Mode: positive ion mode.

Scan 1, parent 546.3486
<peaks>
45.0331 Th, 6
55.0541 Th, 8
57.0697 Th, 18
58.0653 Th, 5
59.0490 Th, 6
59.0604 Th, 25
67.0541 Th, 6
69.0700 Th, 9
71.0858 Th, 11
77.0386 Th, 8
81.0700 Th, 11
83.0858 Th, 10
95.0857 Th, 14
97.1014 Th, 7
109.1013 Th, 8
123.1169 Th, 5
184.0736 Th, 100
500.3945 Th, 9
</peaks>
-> Low-mass fragments fit 123.1169 C9H15+, 109.1013 C8H13+, 97.1014 C7H13+, 95.0857 C7H11+, 83.0858 C6H11+, 81.0700 C6H9+, 77.0386 C6H5+, 71.0858 C5H11+, 69.0700 C5H9+, 67.0541 C5H7+, 59.0604 C2H7N2+, 59.0490 C3H7O+, 58.0653 C3H8N+, 57.0697 C4H9+, 55.0541 C4H7+, 45.0331 C2H5O+. Observed at 16.8 min.

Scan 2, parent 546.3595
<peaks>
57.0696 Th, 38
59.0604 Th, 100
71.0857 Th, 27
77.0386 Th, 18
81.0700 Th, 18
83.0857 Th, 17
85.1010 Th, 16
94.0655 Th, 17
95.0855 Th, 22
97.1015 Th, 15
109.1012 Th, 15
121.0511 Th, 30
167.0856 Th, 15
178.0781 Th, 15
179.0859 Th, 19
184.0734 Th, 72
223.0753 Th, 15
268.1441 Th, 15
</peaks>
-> Low-mass fragments fit 109.1012 C8H13+, 97.1015 C7H13+, 95.0855 C7H11+, 94.0655 C6H8N+, 85.1010 C6H13+, 83.0857 C6H11+, 81.0700 C6H9+, 77.0386 C6H5+, 71.0857 C5H11+, 59.0604 C2H7N2+, 57.0696 C4H9+. Observed at 17.0 min.

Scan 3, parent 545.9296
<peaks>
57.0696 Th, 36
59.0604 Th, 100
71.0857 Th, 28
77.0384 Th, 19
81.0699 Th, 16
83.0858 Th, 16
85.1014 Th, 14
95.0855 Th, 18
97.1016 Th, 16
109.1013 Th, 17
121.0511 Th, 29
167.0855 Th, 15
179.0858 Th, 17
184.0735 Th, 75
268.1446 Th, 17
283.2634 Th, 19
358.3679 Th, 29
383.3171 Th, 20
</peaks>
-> Low-mass fragments fit 109.1013 C8H13+, 97.1016 C7H13+, 95.0855 C7H11+, 85.1014 C6H13+, 83.0858 C6H11+, 81.0699 C6H9+, 77.0384 C6H5+, 71.0857 C5H11+, 59.0604 C2H7N2+, 57.0696 C4H9+. Observed at 16.8 min.

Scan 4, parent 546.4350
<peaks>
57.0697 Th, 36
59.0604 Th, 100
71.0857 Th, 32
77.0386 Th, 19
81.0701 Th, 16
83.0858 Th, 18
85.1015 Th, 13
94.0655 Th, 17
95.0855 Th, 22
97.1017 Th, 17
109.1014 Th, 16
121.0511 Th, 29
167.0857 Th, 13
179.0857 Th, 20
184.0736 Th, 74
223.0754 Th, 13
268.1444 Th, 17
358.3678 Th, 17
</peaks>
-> Low-mass fragments fit 109.1014 C8H13+, 97.1017 C7H13+, 95.0855 C7H11+, 94.0655 C6H8N+, 85.1015 C6H13+, 83.0858 C6H11+, 81.0701 C6H9+, 77.0386 C6H5+, 71.0857 C5H11+, 59.0604 C2H7N2+, 57.0697 C4H9+. Observed at 16.9 min.

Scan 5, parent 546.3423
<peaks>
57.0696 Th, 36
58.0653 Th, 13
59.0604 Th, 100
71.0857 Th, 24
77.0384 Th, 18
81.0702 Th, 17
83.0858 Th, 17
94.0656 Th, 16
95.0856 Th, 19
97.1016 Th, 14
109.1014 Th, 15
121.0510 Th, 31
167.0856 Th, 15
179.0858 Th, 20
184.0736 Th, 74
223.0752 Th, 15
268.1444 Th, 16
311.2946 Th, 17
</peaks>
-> Low-mass fragments fit 109.1014 C8H13+, 97.1016 C7H13+, 95.0856 C7H11+, 94.0656 C6H8N+, 83.0858 C6H11+, 81.0702 C6H9+, 77.0384 C6H5+, 71.0857 C5H11+, 59.0604 C2H7N2+, 58.0653 C3H8N+, 57.0696 C4H9+. Observed at 17.1 min.

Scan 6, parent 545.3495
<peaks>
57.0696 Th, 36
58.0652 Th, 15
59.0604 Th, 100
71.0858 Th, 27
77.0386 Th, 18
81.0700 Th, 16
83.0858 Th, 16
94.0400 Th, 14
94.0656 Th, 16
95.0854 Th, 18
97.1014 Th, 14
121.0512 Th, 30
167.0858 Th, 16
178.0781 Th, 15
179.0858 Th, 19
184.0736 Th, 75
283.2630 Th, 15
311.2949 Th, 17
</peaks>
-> Low-mass fragments fit 167.0858 C13H11+, 97.1014 C7H13+, 95.0854 C7H11+, 94.0656 C6H8N+, 94.0400 C4H4N3+, 83.0858 C6H11+, 81.0700 C6H9+, 77.0386 C6H5+, 71.0858 C5H11+, 59.0604 C2H7N2+, 58.0652 C3H8N+, 57.0696 C4H9+. Observed at 17.1 min.

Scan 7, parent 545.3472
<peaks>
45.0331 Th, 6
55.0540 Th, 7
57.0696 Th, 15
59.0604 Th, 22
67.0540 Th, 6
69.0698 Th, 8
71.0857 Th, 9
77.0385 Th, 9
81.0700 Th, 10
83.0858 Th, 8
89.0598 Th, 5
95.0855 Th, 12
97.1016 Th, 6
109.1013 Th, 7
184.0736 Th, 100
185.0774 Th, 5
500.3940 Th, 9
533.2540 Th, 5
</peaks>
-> Low-mass fragments fit 109.1013 C8H13+, 97.1016 C7H13+, 95.0855 C7H11+, 89.0598 C4H9O2+, 83.0858 C6H11+, 81.0700 C6H9+, 77.0385 C6H5+, 71.0857 C5H11+, 69.0698 C5H9+, 67.0540 C5H7+, 59.0604 C2H7N2+, 57.0696 C4H9+, 55.0540 C4H7+, 45.0331 C2H5O+. Observed at 17.1 min.

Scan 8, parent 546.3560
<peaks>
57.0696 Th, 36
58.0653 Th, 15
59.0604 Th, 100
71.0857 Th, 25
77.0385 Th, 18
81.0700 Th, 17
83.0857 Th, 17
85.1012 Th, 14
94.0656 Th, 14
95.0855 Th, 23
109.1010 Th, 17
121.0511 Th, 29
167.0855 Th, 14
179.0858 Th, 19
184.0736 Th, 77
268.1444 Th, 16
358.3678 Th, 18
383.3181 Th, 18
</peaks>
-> Low-mass fragments fit 109.1010 C8H13+, 95.0855 C7H11+, 94.0656 C6H8N+, 85.1012 C6H13+, 83.0857 C6H11+, 81.0700 C6H9+, 77.0385 C6H5+, 71.0857 C5H11+, 59.0604 C2H7N2+, 58.0653 C3H8N+, 57.0696 C4H9+. Observed at 16.9 min.

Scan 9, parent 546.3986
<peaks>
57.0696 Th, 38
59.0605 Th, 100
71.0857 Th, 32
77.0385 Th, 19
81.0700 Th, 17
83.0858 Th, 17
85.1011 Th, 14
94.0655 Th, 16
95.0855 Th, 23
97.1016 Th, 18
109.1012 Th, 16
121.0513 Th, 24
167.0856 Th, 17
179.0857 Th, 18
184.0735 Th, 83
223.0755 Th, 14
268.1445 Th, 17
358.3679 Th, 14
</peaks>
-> Low-mass fragments fit 109.1012 C8H13+, 97.1016 C7H13+, 95.0855 C7H11+, 94.0655 C6H8N+, 85.1011 C6H13+, 83.0858 C6H11+, 81.0700 C6H9+, 77.0385 C6H5+, 71.0857 C5H11+, 59.0605 C2H7N2+, 57.0696 C4H9+. Observed at 17.0 min.

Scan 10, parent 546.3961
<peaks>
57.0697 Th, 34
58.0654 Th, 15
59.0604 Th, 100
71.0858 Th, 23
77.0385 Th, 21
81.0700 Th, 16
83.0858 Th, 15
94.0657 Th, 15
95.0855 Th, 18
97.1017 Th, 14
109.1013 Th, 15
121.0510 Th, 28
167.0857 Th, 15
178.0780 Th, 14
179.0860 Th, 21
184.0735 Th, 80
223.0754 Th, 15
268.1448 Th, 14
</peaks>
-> Low-mass fragments fit 109.1013 C8H13+, 95.0855 C7H11+, 83.0858 C6H11+, 81.0700 C6H9+, 77.0385 C6H5+, 71.0858 C5H11+, 59.0604 C2H7N2+, 58.0654 C3H8N+, 57.0697 C4H9+. Observed at 17.1 min.

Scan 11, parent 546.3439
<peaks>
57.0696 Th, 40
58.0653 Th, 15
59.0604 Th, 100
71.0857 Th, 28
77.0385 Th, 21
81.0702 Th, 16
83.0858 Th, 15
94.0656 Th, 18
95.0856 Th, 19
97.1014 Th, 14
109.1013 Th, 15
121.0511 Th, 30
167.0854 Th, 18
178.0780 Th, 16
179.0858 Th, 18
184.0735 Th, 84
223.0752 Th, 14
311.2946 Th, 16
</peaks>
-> Low-mass fragments fit 109.1013 C8H13+, 97.1014 C7H13+, 95.0856 C7H11+, 94.0656 C6H8N+, 83.0858 C6H11+, 81.0702 C6H9+, 77.0385 C6H5+, 71.0857 C5H11+, 59.0604 C2H7N2+, 58.0653 C3H8N+, 57.0696 C4H9+. Observed at 17.1 min.

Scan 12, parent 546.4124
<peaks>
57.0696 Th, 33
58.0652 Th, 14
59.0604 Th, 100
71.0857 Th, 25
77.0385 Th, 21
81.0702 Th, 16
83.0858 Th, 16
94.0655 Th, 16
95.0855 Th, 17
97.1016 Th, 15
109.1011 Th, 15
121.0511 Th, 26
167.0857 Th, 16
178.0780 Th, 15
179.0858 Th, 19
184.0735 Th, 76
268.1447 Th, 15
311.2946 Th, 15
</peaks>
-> Low-mass fragments fit 109.1011 C8H13+, 97.1016 C7H13+, 95.0855 C7H11+, 94.0655 C6H8N+, 83.0858 C6H11+, 81.0702 C6H9+, 77.0385 C6H5+, 71.0857 C5H11+, 59.0604 C2H7N2+, 58.0652 C3H8N+, 57.0696 C4H9+. Observed at 17.0 min.

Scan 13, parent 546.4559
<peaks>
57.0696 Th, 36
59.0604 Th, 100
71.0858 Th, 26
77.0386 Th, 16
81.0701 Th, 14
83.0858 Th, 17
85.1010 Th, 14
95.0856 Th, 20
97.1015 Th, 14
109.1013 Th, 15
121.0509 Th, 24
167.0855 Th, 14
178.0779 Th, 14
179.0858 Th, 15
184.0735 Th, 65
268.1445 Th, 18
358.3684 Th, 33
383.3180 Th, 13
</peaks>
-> Low-mass fragments fit 109.1013 C8H13+, 97.1015 C7H13+, 95.0856 C7H11+, 85.1010 C6H13+, 83.0858 C6H11+, 81.0701 C6H9+, 77.0386 C6H5+, 71.0858 C5H11+, 59.0604 C2H7N2+, 57.0696 C4H9+. Observed at 16.8 min.

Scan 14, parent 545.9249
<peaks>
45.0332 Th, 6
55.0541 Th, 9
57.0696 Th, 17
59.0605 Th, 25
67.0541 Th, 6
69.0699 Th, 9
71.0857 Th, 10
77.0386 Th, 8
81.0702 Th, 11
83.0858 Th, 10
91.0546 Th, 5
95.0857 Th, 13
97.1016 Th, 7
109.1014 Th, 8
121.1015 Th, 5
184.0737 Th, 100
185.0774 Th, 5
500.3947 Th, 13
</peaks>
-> Low-mass fragments fit 121.1015 C9H13+, 109.1014 C8H13+, 97.1016 C7H13+, 95.0857 C7H11+, 83.0858 C6H11+, 81.0702 C6H9+, 77.0386 C6H5+, 71.0857 C5H11+, 69.0699 C5H9+, 67.0541 C5H7+, 59.0605 C2H7N2+, 57.0696 C4H9+, 55.0541 C4H7+, 45.0332 C2H5O+. Observed at 16.9 min.

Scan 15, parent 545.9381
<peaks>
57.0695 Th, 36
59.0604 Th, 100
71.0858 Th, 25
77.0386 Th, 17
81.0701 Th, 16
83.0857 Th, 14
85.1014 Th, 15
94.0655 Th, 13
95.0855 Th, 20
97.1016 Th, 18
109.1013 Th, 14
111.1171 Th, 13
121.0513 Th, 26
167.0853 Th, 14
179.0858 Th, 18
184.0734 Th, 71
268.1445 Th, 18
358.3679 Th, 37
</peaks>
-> Low-mass fragments fit 111.1171 C8H15+, 109.1013 C8H13+, 97.1016 C7H13+, 95.0855 C7H11+, 94.0655 C6H8N+, 85.1014 C6H13+, 83.0857 C6H11+, 81.0701 C6H9+, 77.0386 C6H5+, 71.0858 C5H11+, 59.0604 C2H7N2+, 57.0695 C4H9+. Observed at 16.8 min.

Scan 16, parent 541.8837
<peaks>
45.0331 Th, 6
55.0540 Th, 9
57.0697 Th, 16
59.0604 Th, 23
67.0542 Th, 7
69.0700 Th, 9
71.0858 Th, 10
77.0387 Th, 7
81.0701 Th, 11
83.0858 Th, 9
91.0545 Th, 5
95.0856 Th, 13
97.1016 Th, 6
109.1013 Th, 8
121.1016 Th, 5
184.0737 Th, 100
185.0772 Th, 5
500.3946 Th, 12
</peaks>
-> Low-mass fragments fit 109.1013 C8H13+, 97.1016 C7H13+, 95.0856 C7H11+, 83.0858 C6H11+, 81.0701 C6H9+, 77.0387 C6H5+, 71.0858 C5H11+, 69.0700 C5H9+, 67.0542 C5H7+, 59.0604 C2H7N2+, 57.0697 C4H9+, 55.0540 C4H7+, 45.0331 C2H5O+. Observed at 16.9 min.

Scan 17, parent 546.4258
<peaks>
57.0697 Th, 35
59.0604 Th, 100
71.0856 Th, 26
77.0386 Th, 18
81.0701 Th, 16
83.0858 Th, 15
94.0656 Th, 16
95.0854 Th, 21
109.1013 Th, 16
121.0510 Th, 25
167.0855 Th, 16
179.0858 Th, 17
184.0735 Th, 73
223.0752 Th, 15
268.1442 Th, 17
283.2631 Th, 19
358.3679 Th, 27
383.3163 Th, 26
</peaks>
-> Low-mass fragments fit 109.1013 C8H13+, 95.0854 C7H11+, 94.0656 C6H8N+, 83.0858 C6H11+, 81.0701 C6H9+, 77.0386 C6H5+, 71.0856 C5H11+, 59.0604 C2H7N2+, 57.0697 C4H9+. Observed at 16.8 min.

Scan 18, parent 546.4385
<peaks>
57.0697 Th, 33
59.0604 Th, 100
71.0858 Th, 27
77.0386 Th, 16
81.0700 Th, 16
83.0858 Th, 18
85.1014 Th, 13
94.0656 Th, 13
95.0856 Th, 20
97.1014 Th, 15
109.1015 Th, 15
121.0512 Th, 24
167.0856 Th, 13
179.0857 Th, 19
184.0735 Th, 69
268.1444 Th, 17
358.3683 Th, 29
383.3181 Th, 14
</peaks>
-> Low-mass fragments fit 109.1015 C8H13+, 97.1014 C7H13+, 95.0856 C7H11+, 94.0656 C6H8N+, 85.1014 C6H13+, 83.0858 C6H11+, 81.0700 C6H9+, 77.0386 C6H5+, 71.0858 C5H11+, 59.0604 C2H7N2+, 57.0697 C4H9+. Observed at 16.8 min.

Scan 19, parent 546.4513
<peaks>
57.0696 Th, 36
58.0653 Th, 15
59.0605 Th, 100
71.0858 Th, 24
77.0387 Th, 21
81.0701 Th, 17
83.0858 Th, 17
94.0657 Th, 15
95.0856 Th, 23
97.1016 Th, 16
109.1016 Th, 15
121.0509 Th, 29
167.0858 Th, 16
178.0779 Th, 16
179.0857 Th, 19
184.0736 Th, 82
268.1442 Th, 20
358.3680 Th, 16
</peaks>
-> Low-mass fragments fit 167.0858 C13H11+, 109.1016 C8H13+, 97.1016 C7H13+, 95.0856 C7H11+, 83.0858 C6H11+, 81.0701 C6H9+, 77.0387 C6H5+, 71.0858 C5H11+, 59.0605 C2H7N2+, 58.0653 C3H8N+, 57.0696 C4H9+. Observed at 16.9 min.

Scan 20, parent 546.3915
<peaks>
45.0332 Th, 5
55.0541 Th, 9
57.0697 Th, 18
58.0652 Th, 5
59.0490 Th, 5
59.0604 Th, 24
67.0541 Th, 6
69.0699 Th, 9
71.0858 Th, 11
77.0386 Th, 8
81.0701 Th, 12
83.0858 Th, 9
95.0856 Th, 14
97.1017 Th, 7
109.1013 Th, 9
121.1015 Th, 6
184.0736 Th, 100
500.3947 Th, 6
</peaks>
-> Candidate ion formulas, none certain: C29H57NO6P+, score 0.81. If right, neutral C29H56NO6P, [M+H]+. Under C29H57NO6P+: main product ions: 184.0736 C5H15NO4P+, 121.1015 C9H13+, 109.1013 C8H13+, 97.1017 C7H13+, 95.0856 C7H11+, 83.0858 C6H11+, 81.0701 C6H9+, 77.0386 C6H5+, 71.0858 C5H11+, 69.0699 C5H9+, 67.0541 C5H7+, 59.0490 C3H7O+, 58.0652 C3H8N+, 57.0697 C4H9+, 55.0541 C4H7+, 45.0332 C2H5O+. Observed at 16.8 min.

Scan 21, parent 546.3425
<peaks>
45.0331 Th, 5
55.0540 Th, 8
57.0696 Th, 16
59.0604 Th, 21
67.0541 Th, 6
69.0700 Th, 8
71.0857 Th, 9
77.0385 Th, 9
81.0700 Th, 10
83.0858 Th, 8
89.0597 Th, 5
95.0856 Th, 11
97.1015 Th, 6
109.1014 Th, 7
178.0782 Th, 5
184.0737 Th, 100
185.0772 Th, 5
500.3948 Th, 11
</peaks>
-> Low-mass fragments fit 109.1014 C8H13+, 97.1015 C7H13+, 95.0856 C7H11+, 89.0597 C4H9O2+, 83.0858 C6H11+, 81.0700 C6H9+, 77.0385 C6H5+, 71.0857 C5H11+, 69.0700 C5H9+, 67.0541 C5H7+, 59.0604 C2H7N2+, 57.0696 C4H9+, 55.0540 C4H7+, 45.0331 C2H5O+. Observed at 17.1 min.

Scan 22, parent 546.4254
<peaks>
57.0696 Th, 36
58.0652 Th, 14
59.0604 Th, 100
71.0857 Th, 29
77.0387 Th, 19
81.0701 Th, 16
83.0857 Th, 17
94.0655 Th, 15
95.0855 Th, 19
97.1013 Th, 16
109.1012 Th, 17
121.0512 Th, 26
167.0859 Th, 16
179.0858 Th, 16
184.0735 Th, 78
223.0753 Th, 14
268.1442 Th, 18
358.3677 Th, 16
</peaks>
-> Low-mass fragments fit 167.0859 C13H11+, 109.1012 C8H13+, 97.1013 C7H13+, 95.0855 C7H11+, 94.0655 C6H8N+, 83.0857 C6H11+, 81.0701 C6H9+, 77.0387 C6H5+, 71.0857 C5H11+, 59.0604 C2H7N2+, 58.0652 C3H8N+, 57.0696 C4H9+. Observed at 16.9 min.

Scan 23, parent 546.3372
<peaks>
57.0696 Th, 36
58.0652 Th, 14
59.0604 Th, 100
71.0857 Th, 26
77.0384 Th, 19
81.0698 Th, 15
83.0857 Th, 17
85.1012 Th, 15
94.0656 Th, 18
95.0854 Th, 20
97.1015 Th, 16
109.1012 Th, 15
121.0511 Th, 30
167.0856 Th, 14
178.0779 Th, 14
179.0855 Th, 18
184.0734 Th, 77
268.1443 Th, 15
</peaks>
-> Low-mass fragments fit 109.1012 C8H13+, 97.1015 C7H13+, 95.0854 C7H11+, 94.0656 C6H8N+, 85.1012 C6H13+, 83.0857 C6H11+, 81.0698 C6H9+, 77.0384 C6H5+, 71.0857 C5H11+, 59.0604 C2H7N2+, 58.0652 C3H8N+, 57.0696 C4H9+. Observed at 17.0 min.

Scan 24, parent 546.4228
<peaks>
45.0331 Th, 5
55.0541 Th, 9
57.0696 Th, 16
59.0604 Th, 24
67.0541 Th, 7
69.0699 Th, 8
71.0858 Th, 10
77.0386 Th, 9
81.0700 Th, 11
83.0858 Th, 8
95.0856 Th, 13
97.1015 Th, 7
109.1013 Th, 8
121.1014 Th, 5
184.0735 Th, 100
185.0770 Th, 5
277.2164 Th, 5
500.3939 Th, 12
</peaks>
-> Low-mass fragments fit 109.1013 C8H13+, 97.1015 C7H13+, 95.0856 C7H11+, 83.0858 C6H11+, 81.0700 C6H9+, 77.0386 C6H5+, 71.0858 C5H11+, 69.0699 C5H9+, 67.0541 C5H7+, 59.0604 C2H7N2+, 57.0696 C4H9+, 55.0541 C4H7+, 45.0331 C2H5O+. Observed at 17.0 min.

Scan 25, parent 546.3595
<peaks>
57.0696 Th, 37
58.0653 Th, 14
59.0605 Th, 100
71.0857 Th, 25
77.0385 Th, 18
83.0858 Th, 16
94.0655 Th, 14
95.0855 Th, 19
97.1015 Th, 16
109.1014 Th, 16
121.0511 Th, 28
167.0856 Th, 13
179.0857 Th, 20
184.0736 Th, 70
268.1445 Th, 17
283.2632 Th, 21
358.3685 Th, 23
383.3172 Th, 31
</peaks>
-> Low-mass fragments fit 109.1014 C8H13+, 97.1015 C7H13+, 95.0855 C7H11+, 94.0655 C6H8N+, 83.0858 C6H11+, 77.0385 C6H5+, 71.0857 C5H11+, 59.0605 C2H7N2+, 58.0653 C3H8N+, 57.0696 C4H9+. Observed at 16.9 min.

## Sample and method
Source given for the study: Water
Sample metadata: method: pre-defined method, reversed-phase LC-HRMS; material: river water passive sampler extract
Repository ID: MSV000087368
